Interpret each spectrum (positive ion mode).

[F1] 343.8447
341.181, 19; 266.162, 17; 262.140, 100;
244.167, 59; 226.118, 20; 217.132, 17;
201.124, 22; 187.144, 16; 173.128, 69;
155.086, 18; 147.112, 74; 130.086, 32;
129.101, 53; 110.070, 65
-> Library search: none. No formula scored well. Fragments with one fitting formula: 130.086 C6H12NO2+, 110.070 C5H8N3+. Retention 197 s.

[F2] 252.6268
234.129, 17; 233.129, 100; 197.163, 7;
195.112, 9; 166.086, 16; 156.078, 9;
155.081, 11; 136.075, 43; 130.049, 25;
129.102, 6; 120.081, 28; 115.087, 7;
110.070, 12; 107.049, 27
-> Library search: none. No formula scored well. Retention 197 s.

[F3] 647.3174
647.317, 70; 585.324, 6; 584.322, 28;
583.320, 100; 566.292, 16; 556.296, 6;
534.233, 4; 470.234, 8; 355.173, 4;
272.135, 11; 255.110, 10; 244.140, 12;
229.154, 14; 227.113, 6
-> Best ion formula, uncertain: C26H47N8O9S+. Retention 200 s.

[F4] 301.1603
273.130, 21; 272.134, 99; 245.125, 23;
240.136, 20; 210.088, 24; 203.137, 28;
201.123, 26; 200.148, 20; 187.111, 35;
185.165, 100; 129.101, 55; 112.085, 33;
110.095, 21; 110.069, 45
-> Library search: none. No formula scored well. Retention 202 s.

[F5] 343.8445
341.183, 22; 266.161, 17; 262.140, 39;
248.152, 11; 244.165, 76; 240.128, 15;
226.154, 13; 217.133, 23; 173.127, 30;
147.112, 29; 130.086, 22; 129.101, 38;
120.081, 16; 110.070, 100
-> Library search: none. No formula scored well. Fragments with one fitting formula: 130.086 C6H12NO2+, 120.081 C8H10N+, 110.070 C5H8N3+. Retention 203 s.

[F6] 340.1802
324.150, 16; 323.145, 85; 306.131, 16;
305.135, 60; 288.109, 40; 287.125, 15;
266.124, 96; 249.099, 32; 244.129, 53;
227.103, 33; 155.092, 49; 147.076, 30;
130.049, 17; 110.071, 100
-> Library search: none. No formula scored well. Fragments with one fitting formula: 155.092 C6H11N4O+, 130.049 C5H8NO3+, 110.071 C5H8N3+. Retention 203 s.

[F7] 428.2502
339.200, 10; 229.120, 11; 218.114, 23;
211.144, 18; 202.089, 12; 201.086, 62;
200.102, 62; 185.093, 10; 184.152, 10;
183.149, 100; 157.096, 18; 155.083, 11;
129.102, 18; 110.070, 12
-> [M+H]+ of C19H33N5O6; a weak lead is CCC(C)C(NC(=O)C1CCCN1)C(=O)NC(CCC(N)=O)C(=O)NC(C)C(=O)O or something close to it. (p = 0.51). Retention 205 s.
Candidates for C19H33N5O6 [M+H]+, with the chance of each: CCC(C)C(NC(=O)C1CCCN1)C(=O)NC(CCC(N)=O)C(=O)NC(C)C(=O)O, p=0.18; CC(C)CC(NC(=O)C1CCCN1)C(=O)NC(CCC(N)=O)C(=O)NC(C)C(=O)O, p=0.11; other, p=0.71

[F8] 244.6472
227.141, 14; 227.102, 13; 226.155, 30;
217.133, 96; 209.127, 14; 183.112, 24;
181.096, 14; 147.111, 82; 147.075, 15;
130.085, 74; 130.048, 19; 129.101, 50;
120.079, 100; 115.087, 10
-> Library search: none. No formula scored well. Retention 210 s.

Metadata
Organism or sample type: Cutibacterium acnes
Acquired on: maXis
Study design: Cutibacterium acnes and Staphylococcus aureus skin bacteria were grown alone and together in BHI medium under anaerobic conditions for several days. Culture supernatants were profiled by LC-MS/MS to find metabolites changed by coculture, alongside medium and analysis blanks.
Medium: BHI broth, anaerobic
Material: culture supernatant
Time: day 11
Treatment: monoculture
Strain: KPA171202
Extract: methanol-water (4:1)
Title: C.acnes and S.aureus BHI coculture
